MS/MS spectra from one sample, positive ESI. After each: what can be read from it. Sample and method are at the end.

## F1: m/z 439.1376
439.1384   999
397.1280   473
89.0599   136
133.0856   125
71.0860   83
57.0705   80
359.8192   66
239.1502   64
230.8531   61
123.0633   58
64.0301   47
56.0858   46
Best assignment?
Precursor loses C2H2O to 397.1280. By mass alone: 89.0599 C4H9O2+, 71.0860 C5H11+, 57.0705 C4H9+. Formula: undetermined. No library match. RT 612 s.

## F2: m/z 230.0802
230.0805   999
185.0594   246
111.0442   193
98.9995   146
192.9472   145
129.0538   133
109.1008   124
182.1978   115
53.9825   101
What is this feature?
Best ion formula, uncertain: C13H12NO3+. RT 619 s.

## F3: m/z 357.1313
283.0593   999 C16H11O5+
255.0643   327 C15H11O4+
284.0626   115
301.0700   105 C16H13O6+
179.0335   103 C9H7O4+
123.0439   81 C7H7O2+
121.1013   76 C9H13+
95.0857   66 C7H11+
293.2114   49
227.0698   42 C14H11O3+
81.0702   39
93.0702   37
67.0548   33
256.0683   31
277.2162   31
257.0805   29
147.1167   26
149.0959   25
107.0858   24
79.0547   24
161.0961   24
69.0704   24
83.0859   23
133.1013   23
105.0700   21
What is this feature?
Ion C20H21O6+, likely [M+H]+ of C20H20O6; structure open. RT 627 s.

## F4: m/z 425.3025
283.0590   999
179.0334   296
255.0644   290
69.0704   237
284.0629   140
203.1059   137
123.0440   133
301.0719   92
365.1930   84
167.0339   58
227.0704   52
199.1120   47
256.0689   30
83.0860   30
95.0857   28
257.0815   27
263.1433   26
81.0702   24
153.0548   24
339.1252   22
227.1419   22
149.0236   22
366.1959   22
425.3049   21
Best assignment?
Best ion formula, uncertain: C28H41O3+. This scan alone may not settle the call. Much of the strong signal is not assigned to this ion. RT 628 s.

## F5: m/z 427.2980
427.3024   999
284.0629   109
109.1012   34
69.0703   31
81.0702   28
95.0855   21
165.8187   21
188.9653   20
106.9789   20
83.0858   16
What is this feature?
By mass alone: 109.1012 C8H13+, 95.0855 C7H11+, 83.0858 C6H11+, 81.0702 C6H9+, 69.0703 C5H9+. Formula: undetermined. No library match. RT 637 s.

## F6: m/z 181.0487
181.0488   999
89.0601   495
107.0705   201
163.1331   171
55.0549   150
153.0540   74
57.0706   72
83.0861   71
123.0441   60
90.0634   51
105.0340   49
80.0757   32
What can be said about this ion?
Best ion formula, uncertain: C9H9O4+. RT 638 s.

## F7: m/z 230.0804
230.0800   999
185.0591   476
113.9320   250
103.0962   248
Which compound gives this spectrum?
Best ion formula, uncertain: C13H12NO3+. RT 642 s.

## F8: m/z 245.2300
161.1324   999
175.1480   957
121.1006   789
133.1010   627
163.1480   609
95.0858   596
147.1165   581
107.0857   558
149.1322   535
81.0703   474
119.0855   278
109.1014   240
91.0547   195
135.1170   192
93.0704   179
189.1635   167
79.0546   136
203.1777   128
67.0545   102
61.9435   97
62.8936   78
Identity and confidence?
Formula: undetermined. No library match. RT 645 s.

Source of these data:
Organisms in the study include: Bacteria, Fungi
MS platform: Q Exactive Plus
Preparation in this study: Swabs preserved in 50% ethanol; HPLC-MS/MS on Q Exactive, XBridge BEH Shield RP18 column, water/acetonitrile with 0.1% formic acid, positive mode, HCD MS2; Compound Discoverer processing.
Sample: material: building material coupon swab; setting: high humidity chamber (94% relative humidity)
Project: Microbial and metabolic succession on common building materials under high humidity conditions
Keywords: metabolomics, built environment
